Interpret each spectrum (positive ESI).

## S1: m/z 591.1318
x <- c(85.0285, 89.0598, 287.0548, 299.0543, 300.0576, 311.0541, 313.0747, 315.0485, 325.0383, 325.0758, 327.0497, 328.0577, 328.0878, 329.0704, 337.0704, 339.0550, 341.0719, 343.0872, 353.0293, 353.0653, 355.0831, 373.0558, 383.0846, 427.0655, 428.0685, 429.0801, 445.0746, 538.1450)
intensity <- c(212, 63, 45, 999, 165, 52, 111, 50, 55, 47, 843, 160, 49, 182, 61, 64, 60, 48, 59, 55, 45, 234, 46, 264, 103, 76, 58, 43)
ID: Ion C27H27O15+, likely [M+H]+ of C27H26O15; structure open. Confidence 0.89. RT = 2.7 min.
Peak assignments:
445.0746 C21H17O11+
429.0801 C21H17O10+
427.0655 C21H15O10+
373.0558 C18H13O9+
355.0831 C19H15O7+
353.0653 C19H13O7+
343.0872 C11H19O12+
341.0719 C11H17O12+
339.0550 C11H15O12+
337.0704 C19H13O6+
329.0704 C10H17O12+
328.0577 C17H12O7+•
327.0497 C17H11O7+
325.0758 C11H17O11+
315.0485 C16H11O7+
311.0541 C17H11O6+
299.0543 C16H11O6+
287.0548 C15H11O6+
89.0598 C4H9O2+
85.0285 C4H5O2+

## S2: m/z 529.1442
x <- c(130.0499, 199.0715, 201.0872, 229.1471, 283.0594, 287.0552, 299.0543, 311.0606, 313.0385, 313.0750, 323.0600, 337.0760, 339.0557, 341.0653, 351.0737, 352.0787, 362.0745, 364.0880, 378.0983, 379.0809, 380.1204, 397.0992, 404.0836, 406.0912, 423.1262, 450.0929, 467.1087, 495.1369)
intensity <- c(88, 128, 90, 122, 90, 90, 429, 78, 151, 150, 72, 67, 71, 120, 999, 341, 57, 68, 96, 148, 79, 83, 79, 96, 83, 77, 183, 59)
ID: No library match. Formula candidates: C25H25N2O11+ (95% of fragment height). Low-mass fragments fit 130.0499 C5H8NO3+. RT = 2.7 min

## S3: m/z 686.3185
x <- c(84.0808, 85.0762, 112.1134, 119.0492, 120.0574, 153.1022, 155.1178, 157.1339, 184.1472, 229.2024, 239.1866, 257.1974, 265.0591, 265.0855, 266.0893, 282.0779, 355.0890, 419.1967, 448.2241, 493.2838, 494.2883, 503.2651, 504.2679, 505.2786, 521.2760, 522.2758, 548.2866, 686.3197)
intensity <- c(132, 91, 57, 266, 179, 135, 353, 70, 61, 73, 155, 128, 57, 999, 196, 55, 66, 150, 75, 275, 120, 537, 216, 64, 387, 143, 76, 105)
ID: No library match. No formula scored well. Low-mass fragments fit 157.1339 C8H17N2O+, 85.0762 C4H9N2+, 84.0808 C5H10N+. RT = 3.0 min

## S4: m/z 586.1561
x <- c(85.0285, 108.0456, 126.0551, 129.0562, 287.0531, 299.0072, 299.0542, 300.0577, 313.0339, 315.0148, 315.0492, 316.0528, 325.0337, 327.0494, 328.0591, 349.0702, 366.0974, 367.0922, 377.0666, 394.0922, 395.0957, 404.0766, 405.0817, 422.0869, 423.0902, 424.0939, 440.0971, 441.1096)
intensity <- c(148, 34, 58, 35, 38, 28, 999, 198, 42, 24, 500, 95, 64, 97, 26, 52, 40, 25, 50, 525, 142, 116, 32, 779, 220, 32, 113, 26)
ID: Tentative composition C28H28NO13+. Confidence 0.83. RT = 3.0 min.
Peak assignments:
440.0971 C22H18NO9+
422.0869 C22H16NO8+
404.0766 C22H14NO7+
394.0922 C21H16NO7+
377.0666 C21H13O7+
349.0702 C20H13O6+
327.0494 C17H11O7+
325.0337 C17H9O7+
315.0492 C16H11O7+
313.0339 C16H9O7+
299.0542 C16H11O6+
126.0551 C6H8NO2+
85.0285 C4H5O2+

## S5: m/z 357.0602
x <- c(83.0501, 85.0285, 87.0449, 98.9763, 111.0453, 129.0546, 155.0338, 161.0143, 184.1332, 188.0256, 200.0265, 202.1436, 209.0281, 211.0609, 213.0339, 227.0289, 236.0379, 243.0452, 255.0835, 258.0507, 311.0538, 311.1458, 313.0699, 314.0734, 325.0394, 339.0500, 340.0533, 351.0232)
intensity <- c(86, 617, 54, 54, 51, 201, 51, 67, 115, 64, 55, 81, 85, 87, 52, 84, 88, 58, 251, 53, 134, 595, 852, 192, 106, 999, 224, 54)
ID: Ion C18H13O8+, likely [M+H]+ of C18H12O8; structure open. Confidence 0.80. RT = 3.2 min.
Peak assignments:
339.0500 C18H11O7+ loss of H2O
313.0699 C17H13O6+ loss of CO2
311.0538 C17H11O6+ loss of CH2O2
155.0338 C7H7O4+
85.0285 C4H5O2+

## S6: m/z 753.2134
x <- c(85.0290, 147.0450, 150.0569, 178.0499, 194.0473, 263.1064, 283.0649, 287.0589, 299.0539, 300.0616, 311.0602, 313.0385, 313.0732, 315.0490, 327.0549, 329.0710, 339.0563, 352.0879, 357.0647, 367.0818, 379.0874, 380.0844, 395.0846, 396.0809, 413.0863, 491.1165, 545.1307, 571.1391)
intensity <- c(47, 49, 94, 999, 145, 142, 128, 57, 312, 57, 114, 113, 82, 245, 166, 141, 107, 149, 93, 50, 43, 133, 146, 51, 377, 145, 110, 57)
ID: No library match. Formula candidates: C36H37N2O16+ (96% of fragment height). RT = 3.6 min

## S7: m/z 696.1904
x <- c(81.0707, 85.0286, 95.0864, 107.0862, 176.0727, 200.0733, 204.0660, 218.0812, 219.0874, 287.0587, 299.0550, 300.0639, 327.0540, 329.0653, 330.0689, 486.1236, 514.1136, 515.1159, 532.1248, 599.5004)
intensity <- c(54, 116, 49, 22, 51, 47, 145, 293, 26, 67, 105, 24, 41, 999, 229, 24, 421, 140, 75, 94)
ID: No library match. Formula candidates: C34H34NO15+ (89% of fragment height). Low-mass fragments fit 85.0286 C4H5O2+, 81.0707 C6H9+. RT = 3.7 min

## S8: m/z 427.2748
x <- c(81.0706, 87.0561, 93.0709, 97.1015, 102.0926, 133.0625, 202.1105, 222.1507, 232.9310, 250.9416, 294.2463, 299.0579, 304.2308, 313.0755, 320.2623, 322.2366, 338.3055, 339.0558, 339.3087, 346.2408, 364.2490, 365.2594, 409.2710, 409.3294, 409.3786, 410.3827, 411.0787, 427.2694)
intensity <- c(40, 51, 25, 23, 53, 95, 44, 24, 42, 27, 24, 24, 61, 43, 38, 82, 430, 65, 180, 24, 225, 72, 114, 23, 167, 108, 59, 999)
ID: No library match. No formula scored well. Low-mass fragments fit 97.1015 C7H13+, 87.0561 C3H7N2O+, 81.0706 C6H9+. RT = 3.8 min

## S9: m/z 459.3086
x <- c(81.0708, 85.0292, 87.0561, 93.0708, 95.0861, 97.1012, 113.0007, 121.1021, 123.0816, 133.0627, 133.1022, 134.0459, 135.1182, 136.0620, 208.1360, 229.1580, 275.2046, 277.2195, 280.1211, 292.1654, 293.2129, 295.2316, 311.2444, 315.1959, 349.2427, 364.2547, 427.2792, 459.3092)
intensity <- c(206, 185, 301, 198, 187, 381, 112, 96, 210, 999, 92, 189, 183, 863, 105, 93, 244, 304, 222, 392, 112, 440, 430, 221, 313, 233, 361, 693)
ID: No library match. No formula scored well. Low-mass fragments fit 97.1012 C7H13+, 95.0861 C7H11+, 87.0561 C3H7N2O+, 85.0292 C4H5O2+, 81.0708 C6H9+. RT = 3.9 min

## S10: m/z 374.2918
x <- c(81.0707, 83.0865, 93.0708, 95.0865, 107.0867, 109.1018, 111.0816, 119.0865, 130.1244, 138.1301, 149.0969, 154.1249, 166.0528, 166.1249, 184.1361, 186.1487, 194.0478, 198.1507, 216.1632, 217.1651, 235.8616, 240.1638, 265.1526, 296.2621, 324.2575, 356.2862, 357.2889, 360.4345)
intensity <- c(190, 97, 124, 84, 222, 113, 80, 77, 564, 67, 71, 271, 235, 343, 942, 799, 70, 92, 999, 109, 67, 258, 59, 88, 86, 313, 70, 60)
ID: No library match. No formula scored well. Low-mass fragments fit 149.0969 C10H13O+, 109.1018 C8H13+, 81.0707 C6H9+. RT = 4.0 min

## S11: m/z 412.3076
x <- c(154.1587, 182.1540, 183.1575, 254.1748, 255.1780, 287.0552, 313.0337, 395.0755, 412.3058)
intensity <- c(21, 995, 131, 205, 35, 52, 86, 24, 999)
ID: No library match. Formula candidates: C23H42NO5+ (59% of fragment height). RT = 4.1 min

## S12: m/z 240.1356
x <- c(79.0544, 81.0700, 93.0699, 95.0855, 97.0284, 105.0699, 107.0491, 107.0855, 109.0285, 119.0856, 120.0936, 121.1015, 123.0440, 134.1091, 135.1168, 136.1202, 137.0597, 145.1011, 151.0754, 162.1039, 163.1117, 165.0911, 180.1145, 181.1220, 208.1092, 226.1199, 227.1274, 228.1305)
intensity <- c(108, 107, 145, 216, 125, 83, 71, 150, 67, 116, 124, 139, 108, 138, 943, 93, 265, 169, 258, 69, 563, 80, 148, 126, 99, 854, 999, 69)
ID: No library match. No formula scored well. Precursor loses C2H4O2 to 180.1145. Low-mass fragments fit 163.1117 C11H15O+, 145.1011 C11H13+, 135.1168 C10H15+, 121.1015 C9H13+, 119.0856 C9H11+, 109.0285 C6H5O2+, 107.0855 C8H11+, 107.0491 C7H7O+, 105.0699 C8H9+, 95.0855 C7H11+, 93.0699 C7H9+, 81.0700 C6H9+, 79.0544 C6H7+. RT = 4.3 min

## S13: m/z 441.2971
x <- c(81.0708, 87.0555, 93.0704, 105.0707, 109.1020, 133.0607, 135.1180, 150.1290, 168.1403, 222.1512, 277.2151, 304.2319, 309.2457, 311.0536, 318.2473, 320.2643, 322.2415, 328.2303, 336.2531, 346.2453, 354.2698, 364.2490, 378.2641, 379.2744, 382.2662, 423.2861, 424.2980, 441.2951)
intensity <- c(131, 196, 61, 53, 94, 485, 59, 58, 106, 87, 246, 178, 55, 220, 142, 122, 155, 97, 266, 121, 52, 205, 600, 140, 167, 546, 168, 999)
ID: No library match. Formula candidates: C23H41N2O6+ (58% of fragment height). Precursor loses H2O to 423.2861. Low-mass fragments fit 109.1020 C8H13+, 105.0707 C8H9+, 93.0704 C7H9+, 87.0555 C3H7N2O+. RT = 4.3 min

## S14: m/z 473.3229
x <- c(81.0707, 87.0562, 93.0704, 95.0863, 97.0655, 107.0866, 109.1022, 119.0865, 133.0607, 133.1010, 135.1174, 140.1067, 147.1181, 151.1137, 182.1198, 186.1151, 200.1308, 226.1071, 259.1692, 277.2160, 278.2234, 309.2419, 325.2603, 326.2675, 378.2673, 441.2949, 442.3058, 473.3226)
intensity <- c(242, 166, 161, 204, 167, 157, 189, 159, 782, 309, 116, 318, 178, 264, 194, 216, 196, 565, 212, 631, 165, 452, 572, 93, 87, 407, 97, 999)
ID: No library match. Formula candidates: C24H45N2O7+ (83% of fragment height). Low-mass fragments fit 135.1174 C10H15+, 133.1010 C10H13+, 97.0655 C6H9O+, 95.0863 C7H11+, 93.0704 C7H9+, 87.0562 C3H7N2O+, 81.0707 C6H9+. RT = 4.4 min

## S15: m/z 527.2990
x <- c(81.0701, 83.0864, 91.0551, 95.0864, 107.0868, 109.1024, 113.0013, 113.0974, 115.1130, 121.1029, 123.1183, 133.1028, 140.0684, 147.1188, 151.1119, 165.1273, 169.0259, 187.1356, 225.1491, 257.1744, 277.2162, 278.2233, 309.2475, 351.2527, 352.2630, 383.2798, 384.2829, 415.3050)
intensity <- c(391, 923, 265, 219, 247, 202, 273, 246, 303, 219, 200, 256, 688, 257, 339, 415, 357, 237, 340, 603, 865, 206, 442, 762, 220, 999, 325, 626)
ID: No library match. No formula scored well. Low-mass fragments fit 151.1119 C10H15O+, 91.0551 C7H7+, 81.0701 C6H9+. Possible markers: 91.0551 (benzyl or tropylium). RT = 4.5 min

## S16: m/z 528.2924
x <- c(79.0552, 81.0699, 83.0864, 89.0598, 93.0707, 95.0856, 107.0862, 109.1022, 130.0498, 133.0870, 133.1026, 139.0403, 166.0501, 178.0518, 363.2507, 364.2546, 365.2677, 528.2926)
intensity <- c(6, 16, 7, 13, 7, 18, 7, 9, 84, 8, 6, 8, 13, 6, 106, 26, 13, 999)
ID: Tentative composition C28H43NNaO7+. Confidence 0.79. RT = 5.5 min.
Peak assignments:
528.2926 precursor
363.2507 C20H36NaO4+
166.0501 C8H8NO3+
130.0498 C5H8NO3+
107.0862 C8H11+
95.0856 C7H11+
93.0707 C7H9+
83.0864 C6H11+
81.0699 C6H9+

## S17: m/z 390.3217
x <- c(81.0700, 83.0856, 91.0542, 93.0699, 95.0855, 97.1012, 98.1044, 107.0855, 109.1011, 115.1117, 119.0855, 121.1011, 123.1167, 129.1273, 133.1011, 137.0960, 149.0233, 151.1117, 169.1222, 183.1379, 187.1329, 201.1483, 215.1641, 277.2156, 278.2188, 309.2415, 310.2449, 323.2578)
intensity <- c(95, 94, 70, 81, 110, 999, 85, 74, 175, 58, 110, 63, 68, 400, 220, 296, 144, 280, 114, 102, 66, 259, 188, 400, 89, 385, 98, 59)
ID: Tentative composition C21H44NO5+. Confidence 0.59. RT = 5.6 min.
Peak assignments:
323.2578 C20H35O3+ loss of CH9NO2
309.2415 C19H33O3+ loss of C2H11NO2
277.2156 C18H29O2+
215.1641 C12H23O3+
201.1483 C11H21O3+
187.1329 C10H19O3+
183.1379 C11H19O2+
169.1222 C10H17O2+
151.1117 C10H15O+
137.0960 C9H13O+
133.1011 C10H13+
129.1273 C8H17O+
123.1167 C9H15+
121.1011 C9H13+
119.0855 C9H11+
115.1117 C7H15O+
109.1011 C8H13+
107.0855 C8H11+
97.1012 C7H13+
95.0855 C7H11+
93.0699 C7H9+
91.0542 C7H7+
83.0856 C6H11+
81.0700 C6H9+

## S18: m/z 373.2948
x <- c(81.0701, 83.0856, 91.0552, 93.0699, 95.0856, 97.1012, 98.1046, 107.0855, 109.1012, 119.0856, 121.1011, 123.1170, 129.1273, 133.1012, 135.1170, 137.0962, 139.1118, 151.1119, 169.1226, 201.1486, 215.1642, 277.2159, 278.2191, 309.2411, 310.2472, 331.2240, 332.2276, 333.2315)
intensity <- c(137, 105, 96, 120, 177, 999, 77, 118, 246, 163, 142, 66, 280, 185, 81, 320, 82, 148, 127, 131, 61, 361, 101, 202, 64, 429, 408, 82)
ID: Tentative composition C21H41O5+. Confidence 0.61. RT = 5.6 min.
Peak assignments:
309.2411 C19H33O3+ loss of C2H8O2
277.2159 C18H29O2+ loss of C3H12O3
215.1642 C12H23O3+
201.1486 C11H21O3+
169.1226 C10H17O2+
151.1119 C10H15O+
139.1118 C9H15O+
137.0962 C9H13O+
135.1170 C10H15+
133.1012 C10H13+
129.1273 C8H17O+
123.1170 C9H15+
121.1011 C9H13+
119.0856 C9H11+
109.1012 C8H13+
107.0855 C8H11+
97.1012 C7H13+
95.0856 C7H11+
93.0699 C7H9+
91.0552 C7H7+
83.0856 C6H11+
81.0701 C6H9+

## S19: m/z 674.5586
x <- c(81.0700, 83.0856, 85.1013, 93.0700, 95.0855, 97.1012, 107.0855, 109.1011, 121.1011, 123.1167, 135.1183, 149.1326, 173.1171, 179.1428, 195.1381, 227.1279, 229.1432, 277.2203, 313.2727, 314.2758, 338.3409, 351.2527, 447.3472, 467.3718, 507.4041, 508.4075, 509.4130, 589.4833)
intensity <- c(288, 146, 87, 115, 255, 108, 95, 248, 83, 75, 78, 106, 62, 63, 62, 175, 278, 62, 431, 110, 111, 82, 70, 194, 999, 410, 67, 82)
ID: Ion C38H76NO8+, likely [M+NH4]+ of C38H72O8; structure open. Confidence 0.74. RT = 6.2 min.
Peak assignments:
589.4833 C37H65O5+ loss of CH11NO3
351.2527 C21H35O4+
338.3409 C22H44NO+
313.2727 C19H37O3+
229.1432 C12H21O4+
227.1279 C12H19O4+
195.1381 C12H19O2+
179.1428 C12H19O+
173.1171 C9H17O3+
149.1326 C11H17+
123.1167 C9H15+
121.1011 C9H13+
109.1011 C8H13+
107.0855 C8H11+
97.1012 C7H13+
95.0855 C7H11+
93.0700 C7H9+
85.1013 C6H13+
83.0856 C6H11+
81.0700 C6H9+

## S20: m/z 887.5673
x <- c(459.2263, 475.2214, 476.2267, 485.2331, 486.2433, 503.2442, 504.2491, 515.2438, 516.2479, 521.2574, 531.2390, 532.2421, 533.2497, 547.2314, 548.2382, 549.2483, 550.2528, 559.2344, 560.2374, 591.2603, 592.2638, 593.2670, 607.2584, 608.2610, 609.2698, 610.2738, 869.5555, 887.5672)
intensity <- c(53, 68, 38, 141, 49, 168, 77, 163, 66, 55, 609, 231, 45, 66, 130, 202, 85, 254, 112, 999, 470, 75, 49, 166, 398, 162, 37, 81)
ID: Ion C45H84NaO15+, likely [M+Na]+ of C45H84O15; structure open. This scan alone may not settle the call. Confidence 0.86. RT = 7.0 min.
Peak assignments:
887.5672 precursor
609.2698 C25H46NaO15+
607.2584 C25H44NaO15+
591.2603 C25H44NaO14+
559.2344 C24H40NaO13+
531.2390 C23H40NaO12+
515.2438 C23H40NaO11+
503.2442 C22H40NaO11+

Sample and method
Sample origin: Zea mays
Acquired on: Q-Exactive
Preparation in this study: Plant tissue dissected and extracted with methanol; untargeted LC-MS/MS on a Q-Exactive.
Extract: methanol
Material: corn plant tissue
Treatment: untreated control
Project: Corn-Bacillus Interaction V
Tags: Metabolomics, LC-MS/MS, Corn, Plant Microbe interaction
